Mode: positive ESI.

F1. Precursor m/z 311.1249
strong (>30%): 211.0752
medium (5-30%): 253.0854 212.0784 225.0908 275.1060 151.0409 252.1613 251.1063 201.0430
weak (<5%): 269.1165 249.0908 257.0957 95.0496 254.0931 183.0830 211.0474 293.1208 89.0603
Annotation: Tentative formulas, best first: C17H20NaO4+, score 0.11. Retention time: 1.9 min.

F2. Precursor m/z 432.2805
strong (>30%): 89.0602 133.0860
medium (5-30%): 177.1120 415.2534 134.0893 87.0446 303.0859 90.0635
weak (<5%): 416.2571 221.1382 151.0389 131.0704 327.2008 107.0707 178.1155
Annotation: Likely Nonaethylene glycol, OCCOCCOCCOCCOCCOCCOCCOCCOCCO (C18H38O10, [M+NH4]+). Estimated probability 0.88. Retention time: 2.1 min.
Annotated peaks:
  87.0446 C4H7O2+
  89.0602 C4H9O2+
  133.0860 C6H13O3+
  177.1120 C8H17O4+
  415.2534 C18H39O10+ (loss of NH3)
Chance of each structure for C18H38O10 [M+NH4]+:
  Nonaethylene glycol, OCCOCCOCCOCCOCCOCCOCCOCCOCCO, p=88%
  none of these, p=12%

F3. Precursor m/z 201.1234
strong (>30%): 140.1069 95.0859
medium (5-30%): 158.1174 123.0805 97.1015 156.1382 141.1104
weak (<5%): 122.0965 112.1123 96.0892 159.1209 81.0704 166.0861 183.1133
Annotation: Ion formula C9H17N2O3+; adduct and structure open. This scan alone may not settle the call. Estimated probability 0.98. Retention time: 1.8 min.
Annotated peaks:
  95.0859 C7H11+ (loss of C2H6N2O3)
  97.1015 C7H13+ (loss of C2H4N2O3)
  112.1123 C7H14N+ (loss of C2H3NO3)
  122.0965 C8H12N+ (loss of CH5NO3)
  123.0805 C8H11O+ (loss of CH6N2O2)
  140.1069 C8H14NO+ (loss of CH3NO2)
  158.1174 C8H16NO2+ (loss of HNCO)

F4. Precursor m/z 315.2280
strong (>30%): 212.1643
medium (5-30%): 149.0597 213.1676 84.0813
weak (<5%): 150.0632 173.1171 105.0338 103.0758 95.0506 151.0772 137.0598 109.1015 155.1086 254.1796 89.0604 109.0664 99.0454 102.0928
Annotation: Best ion formula, uncertain: C16H31N2O4+. This ion alone may not settle the call. Estimated probability 0.74. Retention time: 2.0 min.
Annotated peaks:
  84.0813 C5H10N+
  103.0758 C5H11O2+
  105.0338 C7H5O+
  149.0597 C9H9O2+ (loss of C7H22N2O2)
  173.1171 C9H17O3+ (loss of C7H14N2O)
  212.1643 C12H22NO2+ (loss of C4H9NO2)

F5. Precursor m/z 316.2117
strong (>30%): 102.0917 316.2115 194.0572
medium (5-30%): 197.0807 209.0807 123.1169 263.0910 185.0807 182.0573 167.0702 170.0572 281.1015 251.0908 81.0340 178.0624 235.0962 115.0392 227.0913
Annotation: Likely formula C16H29NO5 ([M+H]+, ion C16H30NO5+). This scan alone may not settle the call. Estimated probability 0.85. Retention time: 1.8 min.
Annotated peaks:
  81.0340 C5H5O+
  102.0917 C5H12NO+
  115.0392 C5H7O3+
  123.1169 C9H15+ (loss of C7H15NO5)
  167.0702 C9H11O3+ (loss of C7H19NO2)
  185.0807 C9H13O4+ (loss of C7H17NO)
  316.2115 C16H30NO5+ precursor
Chance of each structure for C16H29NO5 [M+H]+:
  COC(=O)CCC(=O)OCCN1C(C)(C)CC(O)CC1(C)C, p=9%
  CC1(C)CC(OC(=O)CCCC(=O)O)CC(C)(C)N1CCO (in silico), p=3%
  none of these, p=88%

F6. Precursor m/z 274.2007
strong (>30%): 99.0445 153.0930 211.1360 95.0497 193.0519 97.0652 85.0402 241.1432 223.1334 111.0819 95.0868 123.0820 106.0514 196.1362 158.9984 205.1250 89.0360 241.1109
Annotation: Best ion formula, uncertain: C14H28NO4+. Much of the strong signal is not assigned to this ion. Retention time: 2.0 min.

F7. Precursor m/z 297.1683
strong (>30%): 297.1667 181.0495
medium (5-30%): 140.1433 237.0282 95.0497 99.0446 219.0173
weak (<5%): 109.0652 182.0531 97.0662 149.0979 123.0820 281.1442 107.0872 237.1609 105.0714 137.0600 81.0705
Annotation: Fragments with one fitting formula: 140.1433 C9H18N+, 109.0652 C7H9O+, 99.0446 C5H7O2+, 95.0497 C6H7O+, 81.0705 C6H9+. Retention time: 2.1 min.

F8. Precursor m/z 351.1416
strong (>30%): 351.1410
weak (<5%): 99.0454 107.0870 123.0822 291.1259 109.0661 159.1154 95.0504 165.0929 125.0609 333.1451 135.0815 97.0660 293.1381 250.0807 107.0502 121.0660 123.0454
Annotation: Best ion formula, uncertain: C16H24NaO7+. Retention time: 2.2 min.

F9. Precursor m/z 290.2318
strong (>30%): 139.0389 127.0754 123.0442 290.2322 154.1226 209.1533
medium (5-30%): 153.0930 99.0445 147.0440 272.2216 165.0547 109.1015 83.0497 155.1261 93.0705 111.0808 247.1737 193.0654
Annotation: Best ion formula, uncertain: C15H32NO4+. This scan alone may not settle the call. Estimated probability 0.71. Retention time: 2.2 min.
Annotated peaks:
  83.0497 C5H7O+
  93.0705 C7H9+ (loss of C8H23NO4)
  99.0445 C5H7O2+ (loss of C10H25NO2)
  109.1015 C8H13+ (loss of C7H19NO4)
  111.0808 C7H11O+ (loss of C8H21NO3)
  123.0442 C7H7O2+ (loss of C8H25NO2)
  127.0754 C7H11O2+ (loss of C8H21NO2)
  154.1226 C9H16NO+ (loss of C6H16O3)
  209.1533 C13H21O2+ (loss of C2H11NO2)
  272.2216 C15H30NO3+ (loss of H2O)
  290.2322 C15H32NO4+ precursor

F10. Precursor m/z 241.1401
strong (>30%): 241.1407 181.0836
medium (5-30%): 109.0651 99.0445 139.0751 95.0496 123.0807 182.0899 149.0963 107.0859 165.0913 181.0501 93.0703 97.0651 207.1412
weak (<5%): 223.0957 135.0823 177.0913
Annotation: Best ion formula, uncertain: C11H22NaO4+. Estimated probability 0.59. Retention time: 1.7 min.
Annotated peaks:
  93.0703 C7H9+ (loss of C4H13NaO4)
  95.0496 C6H7O+ (loss of C5H15NaO3)
  97.0651 C6H9O+ (loss of C5H13NaO3)
  99.0445 C5H7O2+ (loss of C6H15NaO2)
  107.0859 C8H11+ (loss of C3H11NaO4)
  109.0651 C7H9O+ (loss of C4H13NaO3)
  123.0807 C8H11O+ (loss of C3H11NaO3)
  139.0751 C8H11O2+ (loss of C3H11NaO2)
  149.0963 C10H13O+ (loss of CH9NaO3)
  181.0836 C8H14NaO3+ (loss of C3H8O)
  241.1407 C11H22NaO4+ precursor

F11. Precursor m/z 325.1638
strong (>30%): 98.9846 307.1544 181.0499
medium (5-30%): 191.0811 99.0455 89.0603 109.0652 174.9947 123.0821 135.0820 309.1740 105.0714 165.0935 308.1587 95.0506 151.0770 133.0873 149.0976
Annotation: Mass differences fit H2O to 307.1544. Fragments with one fitting formula: 109.0652 C7H9O+, 89.0603 C4H9O2+. Tentative formulas, best first: C11H26N4O5P+, score 0.09. Retention time: 2.1 min.

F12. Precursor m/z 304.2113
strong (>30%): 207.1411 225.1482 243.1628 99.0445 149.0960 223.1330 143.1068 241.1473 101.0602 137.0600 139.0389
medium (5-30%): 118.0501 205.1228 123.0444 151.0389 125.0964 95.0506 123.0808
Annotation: Best ion formula, uncertain: C15H30NO5+. This scan alone may not settle the call. Estimated probability 0.79. Retention time: 2.1 min.
Annotated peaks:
  99.0445 C5H7O2+
  101.0602 C5H9O2+
  123.0444 C7H7O2+ (loss of C8H23NO3)
  123.0808 C8H11O+ (loss of C7H19NO4)
  125.0964 C8H13O+ (loss of C7H17NO4)
  137.0600 C8H9O2+ (loss of C7H21NO3)
  139.0389 C7H7O3+ (loss of C8H23NO2)
  143.1068 C8H15O2+ (loss of C7H15NO3)
  149.0960 C10H13O+ (loss of C5H17NO4)
  151.0389 C8H7O3+ (loss of C7H23NO2)
  205.1228 C13H17O2+ (loss of C2H13NO3)
  223.1330 C13H19O3+ (loss of C2H11NO2)
  225.1482 C13H21O3+ (loss of C2H9NO2)

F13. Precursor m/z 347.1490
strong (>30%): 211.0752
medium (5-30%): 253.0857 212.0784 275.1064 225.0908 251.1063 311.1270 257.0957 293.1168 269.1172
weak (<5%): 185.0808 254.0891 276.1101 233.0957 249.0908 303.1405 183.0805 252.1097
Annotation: Tentatively Oc1ccc2cc1-c1cc(ccc1O)CC(O)C(O)CC(O)C(O)C2 or a related isomer (C19H22O6, [M+H]+). Estimated probability 0.51. Retention time: 2.0 min.
Annotated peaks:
  185.0808 C9H13O4+ (loss of C10H10O2)
  211.0752 C14H11O2+ (loss of C5H12O4)
  225.0908 C15H13O2+ (loss of C4H10O4)
  233.0957 C17H13O+ (loss of C2H10O5)
  251.1063 C17H15O2+ (loss of C2H8O4)
  253.0857 C16H13O3+ (loss of C3H10O3)
  257.0957 C19H13O+ (loss of H10O5)
  269.1172 C17H17O3+ (loss of C2H6O3)
  275.1064 C19H15O2+ (loss of H8O4)
  293.1168 C19H17O3+ (loss of 3 H2O)
  311.1270 C19H19O4+ (loss of 2 H2O)
Chance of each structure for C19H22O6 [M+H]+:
  Oc1ccc2cc1-c1cc(ccc1O)CC(O)C(O)CC(O)C(O)C2, p=35%
  Oc1ccc2cc1-c1cc(ccc1O)CC(O)C(O)C(O)CC(O)C2, p=11%
  none of these, p=54%

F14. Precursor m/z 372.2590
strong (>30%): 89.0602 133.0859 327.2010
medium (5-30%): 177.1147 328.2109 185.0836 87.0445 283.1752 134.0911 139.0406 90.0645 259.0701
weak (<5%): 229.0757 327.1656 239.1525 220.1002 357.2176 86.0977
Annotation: Best ion formula, uncertain: C16H38NO8+. Estimated probability 0.87. Retention time: 1.8 min.
Annotated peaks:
  87.0445 C4H7O2+
  89.0602 C4H9O2+
  133.0859 C6H13O3+
  177.1147 C11H15NO+•
  283.1752 C12H27O7+ (loss of C4H11NO)
  327.2010 C14H31O8+ (loss of C2H7N)

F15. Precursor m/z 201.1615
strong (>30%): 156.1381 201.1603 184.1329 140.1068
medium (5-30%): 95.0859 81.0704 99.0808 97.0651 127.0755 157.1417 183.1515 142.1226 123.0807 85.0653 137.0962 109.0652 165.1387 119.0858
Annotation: Likely formula C10H20N2O2 ([M+H]+, ion C10H21N2O2+). Estimated probability 0.72. Retention time: 2.0 min.
Annotated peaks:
  81.0704 C6H9+ (loss of C4H12N2O2)
  85.0653 C5H9O+ (loss of C5H12N2O)
  95.0859 C7H11+ (loss of C3H10N2O2)
  97.0651 C6H9O+ (loss of C4H12N2O)
  99.0808 C6H11O+ (loss of C4H10N2O)
  109.0652 C7H9O+ (loss of C3H12N2O)
  119.0858 C9H11+ (loss of CH10N2O2)
  123.0807 C8H11O+ (loss of C2H10N2O)
  127.0755 C7H11O2+ (loss of C3H10N2)
  137.0962 C9H13O+ (loss of CH8N2O)
  140.1068 C8H14NO+ (loss of C2H7NO)
  142.1226 C8H16NO+ (loss of C2H5NO)
  156.1381 C9H18NO+ (loss of CH3NO)
  165.1387 C10H17N2+ (loss of 2 H2O)
  184.1329 C10H18NO2+ (loss of NH3)
  201.1603 C10H21N2O2+ precursor

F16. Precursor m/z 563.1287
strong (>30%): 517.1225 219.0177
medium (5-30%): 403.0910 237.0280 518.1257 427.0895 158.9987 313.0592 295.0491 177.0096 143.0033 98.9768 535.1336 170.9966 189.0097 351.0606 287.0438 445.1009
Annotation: Mass differences fit CO to 535.1336, CH2O2 to 517.1225. Retention time: 1.9 min.

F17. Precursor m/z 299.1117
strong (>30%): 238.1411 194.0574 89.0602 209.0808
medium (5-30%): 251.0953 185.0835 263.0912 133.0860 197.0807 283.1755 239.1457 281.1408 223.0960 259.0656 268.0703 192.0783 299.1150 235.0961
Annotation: Likely formula C14H18O7 ([M+H]+, ion C14H19O7+). Retention time: 1.7 min.

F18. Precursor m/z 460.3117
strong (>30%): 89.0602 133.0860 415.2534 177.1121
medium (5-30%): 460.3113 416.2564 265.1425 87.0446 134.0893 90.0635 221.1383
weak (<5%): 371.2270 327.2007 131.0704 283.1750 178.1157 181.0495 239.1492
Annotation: [M+NH4]+ of C20H42O10; best candidate, uncertain: PEG-10EO, CCOCCOCCOCCOCCOCCOCCOCCOCCOCCO. Estimated probability 0.55. Retention time: 2.2 min.
Annotated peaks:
  87.0446 C4H7O2+
  89.0602 C4H9O2+
  133.0860 C6H13O3+
  177.1121 C8H17O4+
  221.1383 C10H21O5+
  327.2007 C14H31O8+ (loss of C6H15NO2)
  371.2270 C16H35O9+ (loss of C4H11NO)
  415.2534 C18H39O10+ (loss of C2H7N)
  460.3113 C20H46NO10+ precursor
Chance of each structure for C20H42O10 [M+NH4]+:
  PEG-10EO, CCOCCOCCOCCOCCOCCOCCOCCOCCOCCO, p=55%
  none of these, p=45%

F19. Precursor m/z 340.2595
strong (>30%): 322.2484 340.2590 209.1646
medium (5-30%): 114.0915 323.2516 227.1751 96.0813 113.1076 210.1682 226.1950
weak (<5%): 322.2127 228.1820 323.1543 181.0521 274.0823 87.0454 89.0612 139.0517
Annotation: [M+H]+ of C18H33N3O3; best candidate, uncertain: O=C1CCCCCNC(=O)CCCCCNC(=O)CCCCCN1. Estimated probability 0.52. Retention time: 2.0 min.
Annotated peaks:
  96.0813 C6H10N+
  113.1076 C6H13N2+
  114.0915 C6H12NO+
  209.1646 C12H21N2O+ (loss of C6H13NO2)
  227.1751 C12H23N2O2+ (loss of C6H11NO)
  322.2484 C18H32N3O2+ (loss of H2O)
  340.2590 C18H34N3O3+ precursor
Chance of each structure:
  O=C1CCCCCNC(=O)CCCCCNC(=O)CCCCCN1 as [M+H]+, p=52%
  6-[6-(6-aminohexanoylamino)hexanoylamino]hexanoic acid, NCCCCCC(=O)NCCCCCC(=O)NCCCCCC(=O)O as [M+H-H2O]+, p=4%
  none of these, p=44%

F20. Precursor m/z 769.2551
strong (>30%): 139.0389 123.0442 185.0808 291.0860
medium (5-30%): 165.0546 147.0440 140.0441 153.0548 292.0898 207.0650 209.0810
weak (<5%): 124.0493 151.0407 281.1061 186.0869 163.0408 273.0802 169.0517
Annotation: Best ion formula, uncertain: C35H45O19+. Estimated probability 0.67. Retention time: 1.8 min.
Annotated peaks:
  123.0442 C7H7O2+
  139.0389 C7H7O3+
  147.0440 C9H7O2+
  153.0548 C8H9O3+
  165.0546 C9H9O3+
  185.0808 C9H13O4+
  207.0650 C11H11O4+
  209.0810 C11H13O4+
  291.0860 C15H15O6+

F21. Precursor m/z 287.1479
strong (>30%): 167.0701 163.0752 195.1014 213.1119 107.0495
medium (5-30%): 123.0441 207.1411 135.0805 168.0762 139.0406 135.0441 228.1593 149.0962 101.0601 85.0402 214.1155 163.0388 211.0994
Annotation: Likely formula C14H22O6 ([M+H]+, ion C14H23O6+). Estimated probability 0.87. Retention time: 2.0 min.
Annotated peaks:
  101.0601 C5H9O2+ (loss of C9H14O4)
  107.0495 C7H7O+ (loss of C7H16O5)
  123.0441 C7H7O2+ (loss of C7H16O4)
  135.0441 C8H7O2+ (loss of C6H16O4)
  135.0805 C9H11O+ (loss of C5H12O5)
  149.0962 C10H13O+ (loss of C4H10O5)
  167.0701 C9H11O3+ (loss of C5H12O3)
  195.1014 C11H15O3+ (loss of C3H8O3)
  213.1119 C11H17O4+ (loss of C3H6O2)
Chance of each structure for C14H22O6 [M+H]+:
  COc1cc(CCCO)cc(OC)c1OC(CO)CO, p=14%
  none of these, p=86%

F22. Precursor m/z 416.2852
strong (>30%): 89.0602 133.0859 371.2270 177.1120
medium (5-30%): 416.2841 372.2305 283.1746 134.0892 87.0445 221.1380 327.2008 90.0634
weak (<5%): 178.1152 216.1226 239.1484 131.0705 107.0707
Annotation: Likely formula C18H38O9 ([M+NH4]+, ion C18H42NO9+). Estimated probability 0.84. Retention time: 2.0 min.
Annotated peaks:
  87.0445 C4H7O2+
  89.0602 C4H9O2+
  133.0859 C6H13O3+
  177.1120 C8H17O4+
  221.1380 C10H21O5+ (loss of C8H21NO4)
  283.1746 C12H27O7+ (loss of C6H15NO2)
  327.2008 C14H31O8+ (loss of C4H11NO)
  371.2270 C16H35O9+ (loss of C2H7N)
  416.2841 C18H42NO9+ precursor
Chance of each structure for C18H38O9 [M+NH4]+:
  3,6,9,12,15,18,21,24-octaoxahexacosan-1-ol, CCOCCOCCOCCOCCOCCOCCOCCOCCO, p=41%
  none of these, p=59%

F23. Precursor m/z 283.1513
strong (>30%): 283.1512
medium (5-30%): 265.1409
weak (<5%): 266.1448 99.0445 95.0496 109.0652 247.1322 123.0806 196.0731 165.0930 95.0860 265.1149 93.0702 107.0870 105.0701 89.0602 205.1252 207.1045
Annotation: Likely formula C13H24O5 ([M+Na]+, ion C13H24NaO5+). Estimated probability 0.83. Retention time: 2.1 min.
Annotated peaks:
  89.0602 C4H9O2+ (loss of C9H15NaO3)
  93.0702 C7H9+ (loss of C6H15NaO5)
  95.0496 C6H7O+ (loss of C7H17NaO4)
  95.0860 C7H11+ (loss of C6H13NaO5)
  99.0445 C5H7O2+ (loss of C8H17NaO3)
  105.0701 C8H9+ (loss of C5H15NaO5)
  109.0652 C7H9O+ (loss of C6H15NaO4)
  123.0806 C8H11O+ (loss of C5H13NaO4)
  265.1409 C13H22NaO4+ (loss of H2O)
  283.1512 C13H24NaO5+ precursor

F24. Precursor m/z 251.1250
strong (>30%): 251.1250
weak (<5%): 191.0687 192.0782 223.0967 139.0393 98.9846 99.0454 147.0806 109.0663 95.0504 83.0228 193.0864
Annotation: Best ion formula, uncertain: C12H20NaO4+. Retention time: 1.8 min.

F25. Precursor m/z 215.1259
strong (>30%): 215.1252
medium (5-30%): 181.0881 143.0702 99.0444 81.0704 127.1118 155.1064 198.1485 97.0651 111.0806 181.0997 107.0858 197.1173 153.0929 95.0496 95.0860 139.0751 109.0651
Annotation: Unknown. Retention time: 1.8 min.

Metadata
Organism listed for the study: Bike
MS platform: Q Exactive
Study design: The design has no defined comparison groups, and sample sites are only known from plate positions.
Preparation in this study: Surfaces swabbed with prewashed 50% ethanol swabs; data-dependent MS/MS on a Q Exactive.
This injection: extract: 50% ethanol swab; setting: bike and helmet surfaces; material: swab of bike, helmet or lock surface
Study: Wide MS Course Human Habitat Group 1
